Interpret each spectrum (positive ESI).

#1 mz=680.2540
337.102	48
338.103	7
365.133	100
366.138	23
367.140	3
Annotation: Formula candidates: C32H42NO15+, score 0.54. Eluted at 158 s.

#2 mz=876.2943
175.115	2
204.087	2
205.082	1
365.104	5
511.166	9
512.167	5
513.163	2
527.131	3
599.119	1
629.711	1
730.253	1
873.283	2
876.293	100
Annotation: Tentatively CC(=O)NC1C(OC2C(O)C(CO)OC(OC3C(CO)OC(O)C(O)C3OC3OC(C)C(O)C(O)C3O)C2O)OC(CO)C(O)C1OC1OC(CO)C(O)C(O)C1O or a related isomer (C32H55NO25, [M+Na]+). Estimated probability 0.51. Eluted at 17 s.
Structure candidates for C32H55NO25 [M+Na]+, most likely first: Lacto-N-fucopentaose V, CC(=O)NC1C(OC2C(O)C(CO)OC(OC(C(O)CO)C(OC3OC(C)C(O)C(O)C3O)C(O)C=O)C2O)OC(CO)C(O)C1OC1OC(CO)C(O)C(O)C1O (11%) | CC(=O)NC1C(OC2C(O)C(CO)OC(OC3C(CO)OC(O)C(O)C3OC3OC(C)C(O)C(O)C3O)C2O)OC(CO)C(O)C1OC1OC(CO)C(O)C(O)C1O (8%) | CC(=O)NC1C(OC2C(O)C(CO)OC(OC3C(CO)OC(O)C(O)C3O)C2OC2OC(C)C(O)C(O)C2O)OC(CO)C(O)C1OC1OC(CO)C(O)C(O)C1O (6%) | CC(=O)NC1C(OC2C(O)C(CO)OC(OC3C(CO)OC(O)C(O)C3OC3OC(C)C(O)C(O)C3O)C2O)OC(CO)C(OC2OC(CO)C(O)C(O)C2O)C1O (6%) | CC(=O)NC1C(OCC2OC(OC3C(CO)OC(O)C(O)C3OC3OC(C)C(O)C(O)C3O)C(O)C(O)C2O)OC(CO)C(O)C1OC1OC(CO)C(O)C(O)C1O (5%) | other (64%)

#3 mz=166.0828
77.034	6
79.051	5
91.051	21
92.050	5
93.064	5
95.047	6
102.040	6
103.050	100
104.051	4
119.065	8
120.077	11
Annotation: Mass differences fit CH2O2 to 120.077, C2H5NO2 to 91.051. Low-mass fragments fit 103.050 C3H7N2O2+. Eluted at 53 s.

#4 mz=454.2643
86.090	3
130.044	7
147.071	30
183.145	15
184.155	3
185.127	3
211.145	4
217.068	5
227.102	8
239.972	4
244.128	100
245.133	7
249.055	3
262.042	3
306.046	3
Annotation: Best ion formula, uncertain: C21H36N5O6+. Estimated probability 0.60. Eluted at 165 s.

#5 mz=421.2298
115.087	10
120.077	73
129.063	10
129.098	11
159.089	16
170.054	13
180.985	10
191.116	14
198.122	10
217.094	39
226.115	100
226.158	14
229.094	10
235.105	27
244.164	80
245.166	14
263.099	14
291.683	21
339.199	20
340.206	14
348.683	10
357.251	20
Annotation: Low-mass fragments fit 115.087 C5H11N2O+. Eluted at 196 s.

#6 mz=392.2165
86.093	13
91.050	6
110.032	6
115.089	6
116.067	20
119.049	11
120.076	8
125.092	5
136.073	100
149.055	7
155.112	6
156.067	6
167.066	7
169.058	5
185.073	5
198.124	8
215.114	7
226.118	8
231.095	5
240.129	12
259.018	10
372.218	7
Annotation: Best ion formula, uncertain: C20H30N3O5+. Estimated probability 0.58. Eluted at 182 s.
Structure candidates for C20H29N3O5 [M+H]+, most likely first: Tyr-Ile-Pro, CCC(C)C(NC(=O)C(N)Cc1ccc(O)cc1)C(=O)N1CCCC1C(=O)O (15%) | Leu-Tyr-Pro, CC(C)CC(N)C(=O)NC(Cc1ccc(O)cc1)C(=O)N1CCCC1C(=O)O (7%) | Ile-Tyr-Pro, CCC(C)C(N)C(=O)NC(Cc1ccc(O)cc1)C(=O)N1CCCC1C(=O)O (5%) | Tyr-Leu-Pro, CC(C)CC(NC(=O)C(N)Cc1ccc(O)cc1)C(=O)N1CCCC1C(=O)O (5%) | other (68%)

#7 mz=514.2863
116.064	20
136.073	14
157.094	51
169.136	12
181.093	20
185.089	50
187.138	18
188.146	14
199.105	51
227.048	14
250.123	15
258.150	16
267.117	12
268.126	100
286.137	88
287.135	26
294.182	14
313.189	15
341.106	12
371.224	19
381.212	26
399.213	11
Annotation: Likely formula C23H39N5O8 ([M+H]+, ion C23H40N5O8+). Class: Polypeptides. This scan alone may not settle the call. Estimated probability 0.93. Eluted at 189 s.

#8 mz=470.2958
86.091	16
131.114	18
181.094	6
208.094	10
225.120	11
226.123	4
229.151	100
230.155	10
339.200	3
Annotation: Best ion formula, uncertain: C22H40N5O6+. Eluted at 199 s.

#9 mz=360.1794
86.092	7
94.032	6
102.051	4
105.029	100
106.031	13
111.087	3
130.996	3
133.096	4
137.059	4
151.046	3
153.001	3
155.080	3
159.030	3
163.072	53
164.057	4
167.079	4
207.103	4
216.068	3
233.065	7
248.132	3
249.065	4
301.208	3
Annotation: Best ion formula, uncertain: C20H26NO5+. Much of the strong signal is not assigned to this ion. Eluted at 205 s.

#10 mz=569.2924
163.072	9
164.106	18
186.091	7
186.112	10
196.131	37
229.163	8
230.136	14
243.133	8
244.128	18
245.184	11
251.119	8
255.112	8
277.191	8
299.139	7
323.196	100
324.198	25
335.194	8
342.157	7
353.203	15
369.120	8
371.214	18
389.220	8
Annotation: Best ion formula, uncertain: C25H41N6O9+. This spectrum alone may not be enough to confirm it. Estimated probability 0.64. Eluted at 175 s.
Structure candidates for C25H40N6O9 [M+H]+, most likely first: CCC(C)C(NC(=O)C(CCC(=O)O)NC(=O)C1CCCN1C(=O)C1CCCN1)C(=O)NC(CC(N)=O)C(=O)O (10%) | other (90%)

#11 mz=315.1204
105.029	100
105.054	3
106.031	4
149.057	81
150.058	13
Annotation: Ion formula C18H19O5+; adduct and structure open. This scan alone may not settle the call. Much of the strong signal is not assigned to this ion. Eluted at 4 s.

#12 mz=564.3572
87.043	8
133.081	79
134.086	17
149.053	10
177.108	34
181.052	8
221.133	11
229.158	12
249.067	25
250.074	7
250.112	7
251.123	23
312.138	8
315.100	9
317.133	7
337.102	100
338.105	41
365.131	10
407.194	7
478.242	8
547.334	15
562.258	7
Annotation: Ion formula C24H54NO13+; adduct and structure open. This scan alone may not settle the call. Much of the strong signal is not assigned to this ion. Eluted at 207 s.

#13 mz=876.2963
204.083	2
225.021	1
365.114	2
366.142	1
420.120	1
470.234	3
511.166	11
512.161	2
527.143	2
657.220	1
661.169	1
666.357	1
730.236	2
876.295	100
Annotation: Mass differences fit C6H10O4 to 730.236. Likely formula C32H55NO25 ([M+Na]+, ion C32H55NNaO25+). This scan alone may not settle the call. Estimated probability 0.73. Eluted at 18 s.
Structure candidates for C32H55NO25 [M+Na]+, most likely first: Lacto-N-fucopentaose V, CC(=O)NC1C(OC2C(O)C(CO)OC(OC(C(O)CO)C(OC3OC(C)C(O)C(O)C3O)C(O)C=O)C2O)OC(CO)C(O)C1OC1OC(CO)C(O)C(O)C1O (8%) | CC(=O)NC1C(OC2C(O)C(CO)OC(OC3C(CO)OC(O)C(O)C3OC3OC(C)C(O)C(O)C3O)C2O)OC(CO)C(O)C1OC1OC(CO)C(O)C(O)C1O (6%) | CC(=O)NC1C(OC2C(O)C(CO)OC(OC3C(CO)OC(O)C(O)C3O)C2OC2OC(C)C(O)C(O)C2O)OC(CO)C(O)C1OC1OC(CO)C(O)C(O)C1O (5%) | CC(=O)NC1C(OC2C(O)C(CO)OC(OC3C(CO)OC(O)C(O)C3OC3OC(C)C(O)C(O)C3O)C2O)OC(CO)C(OC2OC(CO)C(O)C(O)C2O)C1O (5%) | CC(=O)NC1C(OCC2OC(OC3C(CO)OC(O)C(O)C3OC3OC(C)C(O)C(O)C3O)C(O)C(O)C2O)OC(CO)C(O)C1OC1OC(CO)C(O)C(O)C1O (4%) | other (72%)

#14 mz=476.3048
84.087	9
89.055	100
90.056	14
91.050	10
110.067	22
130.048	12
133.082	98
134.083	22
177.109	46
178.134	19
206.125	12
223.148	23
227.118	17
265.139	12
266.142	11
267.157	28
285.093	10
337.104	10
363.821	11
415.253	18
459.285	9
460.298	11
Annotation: Best ion formula, uncertain: C20H46NO11+. This scan alone may not settle the call. Much of the strong signal is not assigned to this ion. Eluted at 198 s.

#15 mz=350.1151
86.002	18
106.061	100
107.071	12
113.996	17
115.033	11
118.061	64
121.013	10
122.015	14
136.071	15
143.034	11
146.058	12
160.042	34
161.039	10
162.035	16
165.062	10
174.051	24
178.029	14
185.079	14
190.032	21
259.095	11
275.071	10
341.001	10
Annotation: [M+H]+ of C16H19N3O4S; probably Ampicillin, CC1(C)SC2C(NC(=O)C(N)c3ccccc3)C(=O)N2C1C(=O)O or a near isomer. Estimated probability 0.77. Eluted at 185 s.
Structure candidates for C16H19N3O4S [M+H]+, most likely first: Ampicillin, CC1(C)SC2C(NC(=O)C(N)c3ccccc3)C(=O)N2C1C(=O)O (77%) | Penicillin T, CC1(C)SC2C(NC(=O)Cc3ccc(N)cc3)C(=O)N2C1C(=O)O (3%) | other (20%)

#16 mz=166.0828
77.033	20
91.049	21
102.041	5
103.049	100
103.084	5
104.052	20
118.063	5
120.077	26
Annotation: Mass differences fit CH2O2 to 120.077. Low-mass fragments fit 103.049 C3H7N2O2+. Eluted at 54 s.

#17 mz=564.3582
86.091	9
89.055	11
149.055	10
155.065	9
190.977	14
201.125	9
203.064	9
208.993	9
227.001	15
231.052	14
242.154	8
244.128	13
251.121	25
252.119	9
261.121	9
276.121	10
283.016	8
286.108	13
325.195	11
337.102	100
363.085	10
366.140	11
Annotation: Best ion formula, uncertain: C24H54NO13+. This scan alone may not settle the call. Much of the strong signal is not assigned to this ion. Eluted at 203 s.

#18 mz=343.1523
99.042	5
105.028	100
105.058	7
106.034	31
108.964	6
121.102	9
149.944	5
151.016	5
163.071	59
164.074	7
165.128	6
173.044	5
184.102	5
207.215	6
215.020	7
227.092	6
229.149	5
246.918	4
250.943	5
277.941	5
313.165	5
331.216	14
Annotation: Ion formula C20H23O5+; adduct and structure open. Much of the strong signal is not assigned to this ion. Eluted at 134 s.

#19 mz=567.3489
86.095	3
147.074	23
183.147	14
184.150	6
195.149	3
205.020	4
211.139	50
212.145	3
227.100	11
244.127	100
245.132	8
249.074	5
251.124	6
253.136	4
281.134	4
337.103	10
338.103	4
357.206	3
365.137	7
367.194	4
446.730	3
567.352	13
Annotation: Best ion formula, uncertain: C27H47N6O7+. Estimated probability 0.58. Eluted at 201 s.

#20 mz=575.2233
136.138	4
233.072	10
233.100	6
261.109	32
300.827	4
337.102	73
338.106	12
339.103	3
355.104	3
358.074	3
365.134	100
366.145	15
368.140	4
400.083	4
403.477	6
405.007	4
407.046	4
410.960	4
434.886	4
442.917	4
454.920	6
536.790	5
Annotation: Likely formula C31H36O9 ([M+Na]+, ion C31H36NaO9+). Estimated probability 0.78. Eluted at 137 s.

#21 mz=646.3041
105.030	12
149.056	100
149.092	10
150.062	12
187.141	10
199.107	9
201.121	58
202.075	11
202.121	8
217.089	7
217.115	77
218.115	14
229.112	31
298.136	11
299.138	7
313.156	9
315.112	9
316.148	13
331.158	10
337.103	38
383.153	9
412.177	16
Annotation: Low-mass fragments fit 149.092 C5H13N2O3+. Eluted at 171 s.

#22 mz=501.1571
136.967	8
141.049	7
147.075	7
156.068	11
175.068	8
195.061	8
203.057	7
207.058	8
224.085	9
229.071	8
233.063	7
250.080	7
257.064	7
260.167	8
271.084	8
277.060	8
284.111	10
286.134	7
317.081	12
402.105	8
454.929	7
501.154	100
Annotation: Best ion formula, uncertain: C20H30NaO13+. Another ion of the same compound would help confirm this. Eluted at 181 s.

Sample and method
Organism: Homo sapiens
Acquired on: maXis
Study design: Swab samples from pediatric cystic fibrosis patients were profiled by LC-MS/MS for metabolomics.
Method: maXis LC-MS/MS
Clinical group: pediatric cystic fibrosis
Study: Pediatric CF samples
